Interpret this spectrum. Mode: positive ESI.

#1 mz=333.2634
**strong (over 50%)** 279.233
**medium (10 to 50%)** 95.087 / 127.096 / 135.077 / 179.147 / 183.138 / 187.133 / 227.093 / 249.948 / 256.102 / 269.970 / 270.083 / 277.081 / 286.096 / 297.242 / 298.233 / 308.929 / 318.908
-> Ion formula probably C18H37O5+. Some main peaks are unassigned, so the spectrum may be mixed. Retention 7.0 min.

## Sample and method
MS platform: maXis
Study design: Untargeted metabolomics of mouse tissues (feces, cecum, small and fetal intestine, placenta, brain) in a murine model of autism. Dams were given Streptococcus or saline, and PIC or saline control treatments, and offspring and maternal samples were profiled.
Sample metadata: run type: pooled QC
Study: CalTech murine model autism study
Keywords: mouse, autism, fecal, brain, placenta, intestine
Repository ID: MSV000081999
